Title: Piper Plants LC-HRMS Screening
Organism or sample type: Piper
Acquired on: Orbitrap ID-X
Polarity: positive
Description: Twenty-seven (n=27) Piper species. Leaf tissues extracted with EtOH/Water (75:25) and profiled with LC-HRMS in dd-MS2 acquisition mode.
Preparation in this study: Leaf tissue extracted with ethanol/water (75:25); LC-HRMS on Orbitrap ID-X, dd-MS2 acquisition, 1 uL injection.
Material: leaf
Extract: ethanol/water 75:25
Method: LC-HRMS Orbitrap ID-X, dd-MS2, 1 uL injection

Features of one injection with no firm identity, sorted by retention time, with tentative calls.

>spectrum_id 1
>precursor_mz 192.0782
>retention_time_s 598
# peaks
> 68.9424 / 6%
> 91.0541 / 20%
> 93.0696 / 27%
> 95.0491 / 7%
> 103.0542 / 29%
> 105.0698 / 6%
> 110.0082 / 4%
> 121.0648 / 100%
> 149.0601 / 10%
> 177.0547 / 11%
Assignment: Fragments with one fitting formula: 121.0648 C8H9O+, 103.0542 C8H7+, 95.0491 C6H7O+, 93.0696 C7H9+, 91.0541 C7H7+.

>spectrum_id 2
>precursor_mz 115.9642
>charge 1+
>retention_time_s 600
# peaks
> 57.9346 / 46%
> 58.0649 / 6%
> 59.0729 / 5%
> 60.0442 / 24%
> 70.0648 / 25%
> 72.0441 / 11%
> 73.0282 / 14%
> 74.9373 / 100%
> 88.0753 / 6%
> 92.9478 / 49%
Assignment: Probably not a sample metabolite as such: nickel adduct ion, NiC2H4NO+.

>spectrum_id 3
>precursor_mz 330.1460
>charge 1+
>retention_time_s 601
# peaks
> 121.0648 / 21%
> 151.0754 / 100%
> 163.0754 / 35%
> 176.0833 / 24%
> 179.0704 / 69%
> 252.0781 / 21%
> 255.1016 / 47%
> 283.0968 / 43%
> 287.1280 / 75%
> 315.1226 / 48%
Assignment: Candidate ion formulas, none certain: C17H20N3O4+ (94% of fragment height). Fragments with one fitting formula: 151.0754 C9H11O2+, 121.0648 C8H9O+.

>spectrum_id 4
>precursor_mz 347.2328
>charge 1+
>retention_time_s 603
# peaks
> 74.0964 / 3%
> 81.0699 / 13% <C6H9+>
> 103.0543 / 17% <C8H7+>
> 105.0335 / 8% <C7H5O+>
> 107.0492 / 3%
> 123.0441 / 5% <C7H7O2+>
> 131.0492 / 100% <C9H7O+>
> 135.0441 / 17% <C8H7O2+>
> 161.0597 / 64% <C10H9O2+>
> 201.0909 / 7% <C13H13O2+>
Assignment: Best ion formula, uncertain: C20H31N2O3+. Another ion of the same compound would help confirm this.

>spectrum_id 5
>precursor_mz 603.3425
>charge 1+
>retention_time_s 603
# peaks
> 81.0696 / 28% <C6H9+>
> 103.0541 / 15% <C8H7+>
> 131.0490 / 76% <C9H7O+>
> 135.0440 / 31% <C8H7O2+>
> 161.0597 / 100% <C10H9O2+>
> 180.1388 / 8% <C11H18NO+>
> 201.0910 / 30% <C13H13O2+>
> 203.1069 / 22% <C13H15O2+>
> 229.0874 / 7%
> 302.1761 / 49%
Assignment: Best ion formula, uncertain: C36H47N2O6+. Another ion of the same compound would help confirm this.

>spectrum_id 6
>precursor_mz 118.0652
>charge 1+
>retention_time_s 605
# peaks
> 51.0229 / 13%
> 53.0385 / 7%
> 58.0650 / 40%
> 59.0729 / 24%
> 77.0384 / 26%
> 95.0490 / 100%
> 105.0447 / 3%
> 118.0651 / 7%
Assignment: Best ion formula, uncertain: C8H8N+. Much of the strong signal is not assigned to this ion.

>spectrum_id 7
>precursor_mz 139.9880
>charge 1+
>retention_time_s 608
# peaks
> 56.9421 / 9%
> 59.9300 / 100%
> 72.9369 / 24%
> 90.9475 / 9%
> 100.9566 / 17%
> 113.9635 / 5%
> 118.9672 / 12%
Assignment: Likely inorganic or metal-containing ion.

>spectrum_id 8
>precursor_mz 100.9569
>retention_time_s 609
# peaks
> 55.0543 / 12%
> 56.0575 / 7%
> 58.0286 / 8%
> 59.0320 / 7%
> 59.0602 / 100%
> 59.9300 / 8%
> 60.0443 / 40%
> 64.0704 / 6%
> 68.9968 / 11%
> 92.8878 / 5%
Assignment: Unknown.
